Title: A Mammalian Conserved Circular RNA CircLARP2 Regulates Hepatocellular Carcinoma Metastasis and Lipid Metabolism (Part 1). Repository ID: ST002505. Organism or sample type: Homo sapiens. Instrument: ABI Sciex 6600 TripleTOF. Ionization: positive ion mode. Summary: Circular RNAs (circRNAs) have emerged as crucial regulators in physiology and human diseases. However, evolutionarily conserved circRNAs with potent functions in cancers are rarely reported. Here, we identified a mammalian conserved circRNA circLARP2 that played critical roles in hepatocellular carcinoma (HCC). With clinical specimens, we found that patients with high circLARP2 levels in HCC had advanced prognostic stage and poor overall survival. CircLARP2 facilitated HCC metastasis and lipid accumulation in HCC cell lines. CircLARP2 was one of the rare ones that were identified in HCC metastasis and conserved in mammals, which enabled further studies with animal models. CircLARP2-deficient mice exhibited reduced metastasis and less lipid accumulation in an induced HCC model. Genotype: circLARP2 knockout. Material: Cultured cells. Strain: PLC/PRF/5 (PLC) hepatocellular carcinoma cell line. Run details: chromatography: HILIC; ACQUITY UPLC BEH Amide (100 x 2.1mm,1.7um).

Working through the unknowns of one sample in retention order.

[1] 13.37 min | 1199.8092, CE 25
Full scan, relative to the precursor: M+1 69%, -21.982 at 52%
568.1833|93, 996.7290|817 <C60H100O11+•>, 1199.8076|10000 <precursor>
ID: Tentatively CCCCCCCCCCCCCC=CC(O)C(COC1OC(CO)C(OC2OC(CO)C(O)C(OC3OC(CO)C(O)C(O)C3NC(C)=O)C2O)C(O)C1O)NC(=O)CCCCCCCCCCCCCCCCCCCCCCC or a related isomer (C62H116N2O18, [M+Na]+). (p = 0.51)

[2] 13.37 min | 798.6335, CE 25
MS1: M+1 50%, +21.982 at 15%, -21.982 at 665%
85.1015|1161 <C6H13+>, 86.0968|2430 <C5H12N+>, 146.9815|3496 <C2H5NaO4P+>, 184.0729|6714, 593.5854|3145 <C39H77O3+>, 615.5677|1243 <C39H76NaO3+>, 739.5604|10000 <C41H81NaO7P+ (loss of C3H9N)>, 798.6342|6592 <precursor>
ID: C44H90NNaO7P+; most likely C44H90NO7P as [M+Na]+. No structure assigned. (p = 0.75)

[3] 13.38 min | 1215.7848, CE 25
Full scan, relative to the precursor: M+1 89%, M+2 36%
261.0276|81 <C10H10KN2O4+>, 279.0381|106 <C10H12KN2O5+>, 464.1072|101, 654.4261|129, 1012.7015|210, 1215.7828|10000 <precursor>
ID: C62H116KN2O18+; most likely C62H116N2O18 as [M+K]+. No structure assigned. Another ion of the same compound would help confirm this. (p = 0.75)

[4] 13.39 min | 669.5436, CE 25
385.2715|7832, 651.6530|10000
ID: Best ion formula, uncertain: C43H73O5+. The spectrum may be mixed.

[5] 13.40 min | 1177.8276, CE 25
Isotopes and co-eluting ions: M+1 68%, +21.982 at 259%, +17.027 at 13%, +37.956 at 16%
126.0548|1175 <C6H8NO2+>, 138.0547|856 <C7H8NO2+>, 144.0653|927 <C6H10NO3+>, 186.0757|3152 <C8H12NO4+>, 204.0863|8125 <C8H14NO5+>, 252.2679|770 <C17H34N+>, 264.2680|10000 <C18H34N+>, 282.2783|1343, 366.1387|618 <C14H24NO10+>, 614.6220|1471, 632.6324|6045, 794.6859|599 <C48H92NO7+>, 956.7389|1084 <C54H102NO12+>, 1159.8170|845 <C62H115N2O17+ (loss of H2O)>
ID: Tentatively CCCCCCCCCCCCCC=CC(O)C(COC1OC(CO)C(OC2OC(CO)C(O)C(OC3OC(CO)C(O)C(O)C3NC(C)=O)C2O)C(O)C1O)NC(=O)CCCCCCCCCCCCCCCCCCCCCCC or a related isomer (C62H116N2O18, [M+H]+). (p = 0.53).
Ranked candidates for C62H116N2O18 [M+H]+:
- 21% CCCCCCCCCCCCCC=CC(O)C(COC1OC(CO)C(OC2OC(CO)C(O)C(OC3OC(CO)C(O)C(O)C3NC(C)=O)C2O)C(O)C1O)NC(=O)CCCCCCCCCCCCCCCCCCCCCCC
- 11% GA2 d18:1/24:0, CCCCCCCCCCCCCC=CC(O)C(COC1OC(CO)C(OC2OC(CO)C(OC3OC(CO)C(O)C(O)C3NC(C)=O)C(O)C2O)C(O)C1O)NC(=O)CCCCCCCCCCCCCCCCCCCCCCC
- 68% other

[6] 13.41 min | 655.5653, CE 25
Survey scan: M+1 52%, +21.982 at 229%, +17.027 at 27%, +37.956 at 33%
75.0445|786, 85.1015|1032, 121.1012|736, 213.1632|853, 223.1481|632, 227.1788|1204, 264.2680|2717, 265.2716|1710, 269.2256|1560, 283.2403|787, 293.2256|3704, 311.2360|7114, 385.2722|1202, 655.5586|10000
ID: Fragments with one fitting formula: 121.1012 C9H13+, 85.1015 C6H13+, 75.0445 C3H7O2+. No confident formula. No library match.

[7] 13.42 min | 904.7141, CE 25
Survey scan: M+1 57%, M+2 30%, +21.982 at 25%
86.0968|479 <C5H12N+>, 184.0729|10000 <C5H15NO4P+>
ID: C54H99NO7P+; most likely C54H98NO7P as [M+H]+. No structure assigned. (p = 0.88)

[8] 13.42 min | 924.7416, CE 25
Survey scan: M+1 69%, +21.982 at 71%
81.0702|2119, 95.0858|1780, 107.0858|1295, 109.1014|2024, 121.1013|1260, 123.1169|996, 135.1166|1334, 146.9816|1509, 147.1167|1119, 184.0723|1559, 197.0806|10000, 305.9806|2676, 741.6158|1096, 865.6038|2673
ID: Fragments with one fitting formula: 147.1167 C11H15+, 135.1166 C10H15+, 123.1169 C9H15+, 121.1013 C9H13+, 109.1014 C8H13+, 107.0858 C8H11+, 95.0858 C7H11+, 81.0702 C6H9+. No confident formula. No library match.

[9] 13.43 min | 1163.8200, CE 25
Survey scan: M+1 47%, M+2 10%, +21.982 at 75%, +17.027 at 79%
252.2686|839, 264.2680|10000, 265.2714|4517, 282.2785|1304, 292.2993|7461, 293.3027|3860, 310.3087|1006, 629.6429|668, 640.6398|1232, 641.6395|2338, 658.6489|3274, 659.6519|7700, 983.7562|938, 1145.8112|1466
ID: Composition C62H116NO18+; not identified further. The selected precursor is its M+1 isotope peak.

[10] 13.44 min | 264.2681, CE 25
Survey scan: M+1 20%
82.0655|139 <C5H8N+>, 100.0759|55, 246.1857|60, 264.2679|10000 <precursor>
ID: Best ion formula, uncertain: C18H34N+. Possibly formed in the source. (p = 0.59)

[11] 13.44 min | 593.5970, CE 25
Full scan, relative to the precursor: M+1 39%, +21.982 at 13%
309.3258|4844 <C20H41N2+>, 310.3098|10000 <C20H40NO+>, 327.3364|5889 <C20H43N2O+>, 593.5980|2262 <precursor>
ID: [M+H]+ of C38H76N2O2; probably CCCCCCCCCCCCCCCCCC(=O)NCCNC(=O)CCCCCCCCCCCCCCCCC or a near isomer. (p = 0.75).
Ranked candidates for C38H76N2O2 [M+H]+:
- 75% CCCCCCCCCCCCCCCCCC(=O)NCCNC(=O)CCCCCCCCCCCCCCCCC
- 25% other

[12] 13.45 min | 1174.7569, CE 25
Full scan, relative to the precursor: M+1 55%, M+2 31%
261.0276|345 <C12H7NO6+•>, 279.0381|537 <C12H9NO7+•>, 321.0482|129 <C14H11NO8+•>, 333.0486|60, 423.0799|695, 492.3720|123 <C32H53KO+•>, 644.3318|76, 654.4246|366, 806.3799|127, 1012.6998|303 <C58H101KO11+•>, 1174.7560|10000 <precursor>
ID: Composition C60H113KNO18+; not identified further. Another ion of the same compound would help confirm this. (p = 0.97)

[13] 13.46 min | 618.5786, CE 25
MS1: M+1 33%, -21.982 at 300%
250.2525|95 <C17H32N+>, 251.2552|70, 252.2685|87 <C17H34N+>, 264.2679|611 <C18H34N+>, 265.2726|72, 266.2808|62, 278.2834|157 <C19H36N+>, 282.2795|105 <C18H36NO+>, 600.6069|172, 618.5775|10000 <precursor>
ID: Likely the lipid Cer 38:0;O2 (C38H77NO3, [M+Na]+). Another ion of the same compound would help confirm this. (p = 0.76)

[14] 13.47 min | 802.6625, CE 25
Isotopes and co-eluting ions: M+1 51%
184.0729|10000 <C5H15NO4P+>, 802.6666|499 <precursor>
ID: Likely the lipid PC O-38:1 (C46H92NO7P, [M+H]+). (p = 0.89)

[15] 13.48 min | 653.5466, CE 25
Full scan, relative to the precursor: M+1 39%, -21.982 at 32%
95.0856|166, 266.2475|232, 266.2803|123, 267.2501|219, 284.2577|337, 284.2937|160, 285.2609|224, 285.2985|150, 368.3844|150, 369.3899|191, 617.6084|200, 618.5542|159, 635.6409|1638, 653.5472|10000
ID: Best ion formula, uncertain: C43H73O4+. A better scan would help confirm this.

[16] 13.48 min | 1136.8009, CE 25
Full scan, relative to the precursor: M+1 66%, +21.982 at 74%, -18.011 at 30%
252.2681|848 <C17H34N+>, 264.2679|10000 <C18H34N+>, 282.2786|1224 <C18H36NO+>, 614.6226|1407, 632.6324|5029 <C42H82NO2+>, 956.7352|443, 1118.7885|652
ID: C60H114NO18+; most likely C60H113NO18 as [M+H]+. No structure assigned. (p = 0.99).
Ranked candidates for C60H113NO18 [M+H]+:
- 22% CCCCCCCCCCCCCC=CC(O)C(COC1OC(CO)C(OC2OC(CO)C(OC3OC(CO)C(O)C(O)C3O)C(O)C2O)C(O)C1O)NC(=O)CCCCCCCCCCCCCCCCCCCCCCC
- 11% CCCCCCCCCCCCCC=CC(O)C(COC1OC(CO)C(O)C(OC2OC(CO)C(O)C(O)C2O)C1OC1OC(CO)C(O)C(O)C1O)NC(=O)CCCCCCCCCCCCCCCCCCCCCCC
- 9% CCCCCCCCCCCCCC=CC(O)C(COC1OC(COC2OC(CO)C(OC3OC(CO)C(O)C(O)C3O)C(O)C2O)C(O)C(O)C1O)NC(=O)CCCCCCCCCCCCCCCCCCCCCCC
- 8% iGb3Cer d18:1/24:0, CCCCCCCCCCCCCC=CC(O)C(COC1OC(CO)C(OC2OC(CO)C(O)C(OC3OC(CO)C(O)C(O)C3O)C2O)C(O)C1O)NC(=O)CCCCCCCCCCCCCCCCCCCCCCC
- 50% other

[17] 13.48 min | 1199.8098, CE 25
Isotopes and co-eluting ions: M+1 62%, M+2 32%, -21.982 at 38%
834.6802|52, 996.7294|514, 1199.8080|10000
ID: Tentatively CCCCCCCCCCCCCC=CC(O)C(COC1OC(CO)C(OC2OC(CO)C(O)C(OC3OC(CO)C(O)C(O)C3NC(C)=O)C2O)C(O)C1O)NC(=O)CCCCCCCCCCCCCCCCCCCCCCC or a related isomer (C62H116N2O18, [M+Na]+). (p = 0.51)

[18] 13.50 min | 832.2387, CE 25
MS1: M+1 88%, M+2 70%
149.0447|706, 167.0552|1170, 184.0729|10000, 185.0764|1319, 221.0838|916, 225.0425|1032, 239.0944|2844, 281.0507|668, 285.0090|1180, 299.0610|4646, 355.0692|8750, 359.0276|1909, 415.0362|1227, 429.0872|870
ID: Likely siloxane background ion. (p = 0.95)

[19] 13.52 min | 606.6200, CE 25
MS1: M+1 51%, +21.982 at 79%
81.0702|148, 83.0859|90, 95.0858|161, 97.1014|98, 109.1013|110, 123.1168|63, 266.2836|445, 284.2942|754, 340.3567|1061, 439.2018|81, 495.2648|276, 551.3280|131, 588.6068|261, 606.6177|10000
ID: Fragments with one fitting formula: 123.1168 C9H15+, 109.1013 C8H13+, 97.1014 C7H13+, 95.0858 C7H11+, 83.0859 C6H11+, 81.0702 C6H9+. No confident formula. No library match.

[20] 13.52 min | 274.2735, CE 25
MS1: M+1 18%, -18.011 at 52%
106.0862|84 <C4H12NO2+>, 256.2634|144 <C16H34NO+ (loss of H2O)>, 274.2734|10000 <precursor>
ID: Composition C16H36NO2+; not identified further. A better scan would help confirm this. (p = 0.98).
Ranked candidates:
- 30% Palmitic acid, CCCCCCCCCCCCCCCC(=O)O as [M+NH4]+
- 5% Lauryldiethanolamine, CCCCCCCCCCCCN(CCO)CCO as [M+H]+
- 65% other

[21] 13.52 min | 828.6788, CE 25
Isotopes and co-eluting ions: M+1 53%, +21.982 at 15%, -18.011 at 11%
184.0729|10000 <C5H15NO4P+>, 828.6860|612 <precursor>
ID: C48H95NO7P+; most likely C48H94NO7P as [M+H]+. No structure assigned. (p = 0.85)

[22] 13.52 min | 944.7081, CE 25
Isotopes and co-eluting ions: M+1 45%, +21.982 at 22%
184.0728|10000 <C5H15NO4P+>, 944.7094|708 <precursor>
ID: C56H99NO8P+; most likely C56H98NO8P as [M+H]+. No structure assigned. Class: Glycerophospholipids. (p = 0.90)

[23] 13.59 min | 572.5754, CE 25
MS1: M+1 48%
236.2367|1289 <C16H30N+>, 250.2522|10000 <C17H32N+>, 264.2679|2666 <C18H34N+>, 572.5756|1425 <precursor>
ID: Likely the lipid Cer 39:1;O2 (C39H77NO3, [M+H-2H2O]+). (p = 0.71)

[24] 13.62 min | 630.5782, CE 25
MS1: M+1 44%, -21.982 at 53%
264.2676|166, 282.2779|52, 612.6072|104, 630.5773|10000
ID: Composition C39H77NNaO3+; not identified further. Another ion of the same compound would help confirm this.

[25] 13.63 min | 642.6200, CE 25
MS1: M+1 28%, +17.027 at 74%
250.2524|1290 <C17H32N+>, 262.2522|10000 <C18H32N+>, 264.2680|2424 <C18H34N+>, 276.2679|2629 <C19H34N+>, 278.2840|427 <C19H36N+>, 280.2628|1554 <C18H34NO+>, 294.2771|415, 624.6099|1071 <C43H78NO+ (loss of H2O)>, 642.6154|2360 <precursor>
ID: A weak lead: Cer 43:3;O2, C43H81NO3, [M+H-H2O]+. (p = 0.59)

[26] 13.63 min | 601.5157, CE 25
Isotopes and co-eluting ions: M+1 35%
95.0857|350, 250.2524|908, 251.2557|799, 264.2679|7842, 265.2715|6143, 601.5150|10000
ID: Composition C37H70NaO4+; not identified further. Another ion of the same compound would help confirm this. Much of the strong signal is not assigned to this ion.

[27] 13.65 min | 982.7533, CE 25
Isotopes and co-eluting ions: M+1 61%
252.2679|1077 <C17H34N+>, 264.2679|9868 <C18H34N+>, 280.2993|1082 <C19H38N+>, 282.2783|1035, 292.2990|10000, 310.3095|1038, 628.6373|626, 640.6375|2788, 642.6532|1534 <C44H84NO+>, 658.6482|2717 <C44H84NO2+>, 982.7516|4617 <precursor>
ID: Composition C56H104NO12+; not identified further. Class: Sphingolipids. (p = 0.97)

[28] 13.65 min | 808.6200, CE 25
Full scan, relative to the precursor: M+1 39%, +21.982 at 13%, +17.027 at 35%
81.0703|891 <C6H9+>, 86.0967|903 <C5H12N+>, 95.0857|1023 <C7H11+>, 119.0855|1141 <C9H11+>, 146.9814|3257, 184.0730|4248 <C5H15NO4P+>, 203.1789|1407 <C15H23+>, 264.2683|1688 <C18H34N+>, 265.2718|1072, 350.3782|1116 <C24H48N+>, 361.2728|10000 <C23H37O3+>, 448.3543|5225 <C24H51NO4P+>, 625.5132|2306, 749.5096|1532
ID: Likely the lipid PE O-42:5 (C47H86NO7P, [M+H]+). (p = 0.89)

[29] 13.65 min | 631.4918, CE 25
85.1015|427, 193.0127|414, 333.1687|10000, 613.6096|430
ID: Composition C39H67O6+; not identified further. The spectrum may be mixed.
